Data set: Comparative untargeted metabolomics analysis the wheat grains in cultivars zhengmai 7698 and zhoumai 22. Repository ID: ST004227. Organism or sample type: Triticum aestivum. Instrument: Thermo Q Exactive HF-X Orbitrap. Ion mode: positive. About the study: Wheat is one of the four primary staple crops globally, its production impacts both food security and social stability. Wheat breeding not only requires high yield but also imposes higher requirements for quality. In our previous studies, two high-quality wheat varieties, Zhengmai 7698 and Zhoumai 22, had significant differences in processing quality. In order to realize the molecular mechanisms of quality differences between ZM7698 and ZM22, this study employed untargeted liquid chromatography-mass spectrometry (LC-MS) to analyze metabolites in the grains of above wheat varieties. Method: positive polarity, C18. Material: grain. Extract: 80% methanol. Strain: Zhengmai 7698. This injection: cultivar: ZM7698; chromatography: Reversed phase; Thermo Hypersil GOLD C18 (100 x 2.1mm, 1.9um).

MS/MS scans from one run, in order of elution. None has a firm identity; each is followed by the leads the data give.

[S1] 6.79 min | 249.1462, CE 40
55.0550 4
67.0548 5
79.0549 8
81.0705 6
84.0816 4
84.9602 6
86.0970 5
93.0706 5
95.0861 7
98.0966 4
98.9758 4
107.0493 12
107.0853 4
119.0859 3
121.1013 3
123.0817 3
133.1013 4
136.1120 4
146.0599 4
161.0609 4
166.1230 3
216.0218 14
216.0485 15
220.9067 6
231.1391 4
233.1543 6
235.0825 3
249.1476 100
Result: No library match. No formula scored well. Fragments with one fitting formula: 121.1013 C9H13+, 107.0853 C8H11+, 98.0966 C6H12N+, 95.0861 C7H11+, 93.0706 C7H9+, 86.0970 C5H12N+, 84.0816 C5H10N+, 81.0705 C6H9+, 79.0549 C6H7+, 67.0548 C5H7+, 55.0550 C4H7+. Possible markers: 86.0970 (leucine or isoleucine immonium), 84.0816 (lysine or pipecolate immonium). The spectrum may be mixed.

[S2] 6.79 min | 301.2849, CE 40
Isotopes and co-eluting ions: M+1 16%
57.0701 4 C4H9+
71.0862 3
85.1017 3
95.0860 3
109.1017 2
183.1747 4
240.2321 100 C15H30NO+ (loss of C2H7NO)
241.2356 8
301.2851 25 C17H37N2O2+ (precursor)
Result: [M+H]+ of C17H36N2O2; probably lauramidopropyl dimethylamine oxide, CCCCCCCCCCCC(=O)NCCC[N+](C)(C)[O-] or a near isomer. Class: Fatty Acyls.
Structure candidates for C17H36N2O2 [M+H]+, most likely first: lauramidopropyl dimethylamine oxide, CCCCCCCCCCCC(=O)NCCC[N+](C)(C)[O-] (0.75) | not listed (0.25)

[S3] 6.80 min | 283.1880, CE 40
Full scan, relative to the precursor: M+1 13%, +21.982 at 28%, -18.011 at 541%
55.0548 6 C4H7+
56.9654 4
57.0705 6 C4H9+
67.0548 6 C5H7+
69.0704 9 C5H9+
81.0702 8 C6H9+
83.0859 8 C6H11+
84.9602 7
95.0494 6 C6H7O+
95.0857 6 C7H11+
97.0653 4 C6H9O+
97.1014 6 C7H13+
107.0857 6 C8H11+
108.0884 3
119.0853 4 C9H11+
135.1156 4
147.0805 5
158.9285 3
160.0748 4
214.1698 43
232.9253 4
240.0969 3
251.1611 31
265.1769 14 C14H26NaO3+ (loss of H2O)
266.2568 4
268.9780 4
269.1066 4
283.1877 100 C14H28NaO4+ (precursor)
Result: Likely formula C14H28O4 ([M+Na]+, ion C14H28NaO4+).

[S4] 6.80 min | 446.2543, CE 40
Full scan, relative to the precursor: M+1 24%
69.0342 7 C4H5O+
73.0473 3
91.0548 3
107.0860 18 C8H11+
111.0442 3
119.0858 100 C9H11+
129.0545 3
135.0806 29 C9H11O+
215.2096 9
215.2357 16
281.1392 4 C15H21O5+
300.9559 7
360.0268 3
415.2085 11
428.3487 3
Result: Likely formula C25H32O6 ([M+NH4]+, ion C25H36NO6+).
Structure candidates for C25H32O6 [M+NH4]+, most likely first: Cc1ccc(C2OC(C(O)CO)C3OC(c4ccc(C)c(C)c4)OC(C)C3O2)cc1C (0.13) | Cc1ccc(C2OC3COC(c4ccc(C(C)C)cc4)OC3C(C(O)CO)O2)cc1C (0.09) | Cc1ccc(C2OCC3OC(c4ccc(C(C)C)cc4)OC(C(O)CO)C3O2)cc1C (0.05) | not listed (0.73)

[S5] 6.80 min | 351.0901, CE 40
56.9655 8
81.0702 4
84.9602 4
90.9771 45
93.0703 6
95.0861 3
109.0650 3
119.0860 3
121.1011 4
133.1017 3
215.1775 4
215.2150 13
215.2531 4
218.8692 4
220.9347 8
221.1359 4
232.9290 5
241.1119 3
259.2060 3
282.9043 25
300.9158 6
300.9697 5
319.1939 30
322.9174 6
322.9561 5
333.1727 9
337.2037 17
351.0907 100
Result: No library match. No formula scored well. Fragments with one fitting formula: 133.1017 C10H13+, 121.1011 C9H13+, 119.0860 C9H11+, 109.0650 C7H9O+, 95.0861 C7H11+, 93.0703 C7H9+, 81.0702 C6H9+. The spectrum may be mixed.

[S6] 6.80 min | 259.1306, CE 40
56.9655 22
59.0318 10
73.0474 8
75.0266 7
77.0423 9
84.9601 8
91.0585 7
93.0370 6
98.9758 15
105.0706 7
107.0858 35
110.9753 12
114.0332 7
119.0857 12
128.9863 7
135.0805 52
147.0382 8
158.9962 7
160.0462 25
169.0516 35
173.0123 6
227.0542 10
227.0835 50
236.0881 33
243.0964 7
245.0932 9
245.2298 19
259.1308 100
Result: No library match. No formula scored well. Fragments with one fitting formula: 119.0857 C9H11+, 107.0858 C8H11+, 105.0706 C8H9+. The spectrum may be mixed.

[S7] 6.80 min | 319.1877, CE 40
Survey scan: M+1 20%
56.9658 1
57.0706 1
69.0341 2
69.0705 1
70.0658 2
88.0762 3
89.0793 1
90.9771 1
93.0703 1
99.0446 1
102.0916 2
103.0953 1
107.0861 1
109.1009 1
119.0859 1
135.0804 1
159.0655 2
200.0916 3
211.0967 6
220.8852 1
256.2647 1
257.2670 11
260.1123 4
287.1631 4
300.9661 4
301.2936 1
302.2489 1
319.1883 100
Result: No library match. No formula scored well. Mass differences fit CH4O to 287.1631. Fragments with one fitting formula: 119.0859 C9H11+, 109.1009 C8H13+, 107.0861 C8H11+, 102.0916 C5H12NO+, 99.0446 C5H7O2+, 93.0703 C7H9+, 88.0762 C4H10NO+, 70.0658 C4H8N+, 69.0705 C5H9+, 69.0341 C4H5O+, 57.0706 C4H9+. Possible markers: 70.0658 (proline immonium).

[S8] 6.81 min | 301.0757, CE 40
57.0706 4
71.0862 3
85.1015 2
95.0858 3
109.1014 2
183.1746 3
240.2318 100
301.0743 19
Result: Tentative composition C18H15NaOP+. Another ion of the same compound would help confirm this. Some main peaks are unassigned, so the spectrum may be mixed. The spectrum may be mixed.

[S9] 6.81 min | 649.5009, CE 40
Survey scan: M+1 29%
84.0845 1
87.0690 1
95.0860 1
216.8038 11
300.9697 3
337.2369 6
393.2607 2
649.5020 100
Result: Ion formula C37H70NaO7+; adduct and structure open. A better scan would help confirm this.

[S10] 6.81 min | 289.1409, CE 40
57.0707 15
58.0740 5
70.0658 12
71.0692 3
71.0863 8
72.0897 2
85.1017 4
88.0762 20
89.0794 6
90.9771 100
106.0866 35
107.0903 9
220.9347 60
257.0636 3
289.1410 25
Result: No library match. No formula scored well. Fragments with one fitting formula: 106.0866 C4H12NO2+, 88.0762 C4H10NO+, 71.0863 C5H11+, 70.0658 C4H8N+, 57.0707 C4H9+. The spectrum may be mixed.

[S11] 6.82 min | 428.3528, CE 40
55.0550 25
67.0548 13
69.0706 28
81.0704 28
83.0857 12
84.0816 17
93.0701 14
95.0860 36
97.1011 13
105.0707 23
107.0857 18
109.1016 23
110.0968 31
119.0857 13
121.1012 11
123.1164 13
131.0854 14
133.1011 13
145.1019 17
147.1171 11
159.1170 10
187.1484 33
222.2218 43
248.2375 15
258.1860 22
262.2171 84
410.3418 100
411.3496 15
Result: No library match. Ranked ion formulas (unconfirmed): C28H46NO2+ (score 0.98, explains 100%). Under C28H46NO2+: peaks explained: 410.3418 C28H44NO+, 262.2171 C17H28NO+, 258.1860 C17H24NO+, 248.2375 C17H30N+, 222.2218 C15H28N+, 187.1484 C14H19+, 159.1170 C12H15+, 147.1171 C11H15+, 145.1019 C11H13+, 133.1011 C10H13+, 131.0854 C10H11+, 123.1164 C9H15+, 121.1012 C9H13+, 119.0857 C9H11+, 110.0968 C7H12N+, 109.1016 C8H13+, 107.0857 C8H11+, 105.0707 C8H9+, 97.1011 C7H13+, 95.0860 C7H11+, 93.0701 C7H9+, 84.0816 C5H10N+, 83.0857 C6H11+, 81.0704 C6H9+, 69.0706 C5H9+, 67.0548 C5H7+, 55.0550 C4H7+. The spectrum may be mixed.

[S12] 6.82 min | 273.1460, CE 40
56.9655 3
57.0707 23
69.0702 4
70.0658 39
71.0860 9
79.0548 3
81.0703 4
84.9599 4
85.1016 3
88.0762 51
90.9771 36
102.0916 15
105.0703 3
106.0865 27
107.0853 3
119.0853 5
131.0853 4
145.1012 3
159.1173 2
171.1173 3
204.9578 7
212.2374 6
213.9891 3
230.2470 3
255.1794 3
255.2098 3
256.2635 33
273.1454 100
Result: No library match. No formula scored well. Mass differences fit C8H13NO5 to 70.0658. Fragments with one fitting formula: 145.1012 C11H13+, 131.0853 C10H11+, 119.0853 C9H11+, 107.0853 C8H11+, 106.0865 C4H12NO2+, 105.0703 C8H9+, 102.0916 C5H12NO+, 88.0762 C4H10NO+, 85.1016 C6H13+, 81.0703 C6H9+, 79.0548 C6H7+, 71.0860 C5H11+, 70.0658 C4H8N+, 69.0702 C5H9+, 57.0707 C4H9+. Possible markers: 70.0658 (proline immonium). The spectrum may be mixed.

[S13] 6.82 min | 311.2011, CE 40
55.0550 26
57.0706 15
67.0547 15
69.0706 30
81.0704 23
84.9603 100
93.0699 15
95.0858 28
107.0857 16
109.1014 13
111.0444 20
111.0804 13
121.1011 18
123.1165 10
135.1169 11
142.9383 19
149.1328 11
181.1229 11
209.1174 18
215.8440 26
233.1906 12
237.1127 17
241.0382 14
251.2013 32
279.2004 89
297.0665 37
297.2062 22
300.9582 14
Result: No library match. No formula scored well. Fragments with one fitting formula: 149.1328 C11H17+, 135.1169 C10H15+, 123.1165 C9H15+, 121.1011 C9H13+, 111.0444 C6H7O2+, 109.1014 C8H13+, 107.0857 C8H11+, 95.0858 C7H11+, 93.0699 C7H9+, 81.0704 C6H9+, 69.0706 C5H9+, 67.0547 C5H7+, 57.0706 C4H9+, 55.0550 C4H7+. The spectrum may be mixed.

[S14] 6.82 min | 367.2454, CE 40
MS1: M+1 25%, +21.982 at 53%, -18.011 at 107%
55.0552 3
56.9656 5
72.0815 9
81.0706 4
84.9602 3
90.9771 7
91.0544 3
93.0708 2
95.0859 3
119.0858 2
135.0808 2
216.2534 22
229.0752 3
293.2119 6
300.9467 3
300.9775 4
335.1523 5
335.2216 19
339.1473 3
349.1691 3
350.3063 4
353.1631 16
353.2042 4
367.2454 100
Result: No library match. No formula scored well. Fragments with one fitting formula: 135.0808 C9H11O+, 119.0858 C9H11+, 95.0859 C7H11+, 93.0708 C7H9+, 91.0544 C7H7+, 81.0706 C6H9+, 72.0815 C4H10N+.

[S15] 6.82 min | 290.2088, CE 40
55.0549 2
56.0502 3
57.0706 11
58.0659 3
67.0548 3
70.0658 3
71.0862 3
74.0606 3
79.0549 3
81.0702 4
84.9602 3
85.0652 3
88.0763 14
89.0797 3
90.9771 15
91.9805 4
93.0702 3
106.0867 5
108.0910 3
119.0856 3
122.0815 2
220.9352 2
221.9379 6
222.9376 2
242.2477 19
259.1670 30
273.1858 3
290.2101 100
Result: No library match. No formula scored well. Mass differences fit CH5N to 259.1670. Fragments with one fitting formula: 122.0815 C4H12NO3+, 106.0867 C4H12NO2+, 93.0702 C7H9+, 88.0763 C4H10NO+, 85.0652 C5H9O+, 81.0702 C6H9+, 79.0549 C6H7+, 74.0606 C3H8NO+, 71.0862 C5H11+, 70.0658 C4H8N+, 67.0548 C5H7+, 58.0659 C3H8N+, 57.0706 C4H9+, 56.0502 C3H6N+, 55.0549 C4H7+. The spectrum may be mixed.

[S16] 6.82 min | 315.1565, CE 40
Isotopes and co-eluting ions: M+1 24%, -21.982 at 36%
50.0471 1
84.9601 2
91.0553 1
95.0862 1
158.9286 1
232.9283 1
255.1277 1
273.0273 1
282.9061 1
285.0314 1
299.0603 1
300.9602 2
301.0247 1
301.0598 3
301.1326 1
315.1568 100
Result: Tentative composition C17H24NaO4+. Another ion of the same compound would help confirm this.

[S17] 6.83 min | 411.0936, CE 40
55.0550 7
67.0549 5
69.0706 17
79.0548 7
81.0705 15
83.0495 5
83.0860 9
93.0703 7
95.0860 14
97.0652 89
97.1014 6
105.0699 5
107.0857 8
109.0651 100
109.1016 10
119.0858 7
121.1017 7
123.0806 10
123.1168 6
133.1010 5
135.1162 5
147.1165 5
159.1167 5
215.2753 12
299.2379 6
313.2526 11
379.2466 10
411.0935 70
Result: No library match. Ranked ion formulas (unconfirmed): C18H19O11+ (score 0.30, explains 83%). Fragments with one fitting formula: 159.1167 C12H15+, 133.1010 C10H13+, 123.1168 C9H15+, 123.0806 C8H11O+, 121.1017 C9H13+, 119.0858 C9H11+, 109.1016 C8H13+, 109.0651 C7H9O+, 107.0857 C8H11+, 97.1014 C7H13+, 97.0652 C6H9O+, 95.0860 C7H11+, 93.0703 C7H9+, 83.0860 C6H11+, 83.0495 C5H7O+, 81.0705 C6H9+, 79.0548 C6H7+, 69.0706 C5H9+, 55.0550 C4H7+. The spectrum may be mixed.

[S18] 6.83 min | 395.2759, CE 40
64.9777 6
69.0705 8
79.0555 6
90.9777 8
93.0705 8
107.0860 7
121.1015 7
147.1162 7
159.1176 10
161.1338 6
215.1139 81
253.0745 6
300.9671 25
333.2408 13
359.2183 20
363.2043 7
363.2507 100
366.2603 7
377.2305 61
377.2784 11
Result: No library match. No formula scored well. Mass differences fit CH4O to 363.2507. Fragments with one fitting formula: 159.1176 C12H15+, 121.1015 C9H13+, 107.0860 C8H11+, 93.0705 C7H9+, 69.0705 C5H9+. The spectrum may be mixed.

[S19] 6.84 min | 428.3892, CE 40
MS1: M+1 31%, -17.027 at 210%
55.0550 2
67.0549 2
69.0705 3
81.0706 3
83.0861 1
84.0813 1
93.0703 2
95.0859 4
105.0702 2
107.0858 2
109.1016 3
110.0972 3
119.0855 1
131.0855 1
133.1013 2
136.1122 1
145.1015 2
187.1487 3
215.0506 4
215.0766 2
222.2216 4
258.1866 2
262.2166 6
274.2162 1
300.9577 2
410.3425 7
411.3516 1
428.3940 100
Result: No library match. No formula scored well. Fragments with one fitting formula: 145.1015 C11H13+, 136.1122 C9H14N+, 133.1013 C10H13+, 131.0855 C10H11+, 119.0855 C9H11+, 110.0972 C7H12N+, 109.1016 C8H13+, 107.0858 C8H11+, 105.0702 C8H9+, 95.0859 C7H11+, 93.0703 C7H9+, 84.0813 C5H10N+, 83.0861 C6H11+, 81.0706 C6H9+, 69.0705 C5H9+, 67.0549 C5H7+, 55.0550 C4H7+. Possible markers: 84.0813 (lysine or pipecolate immonium).
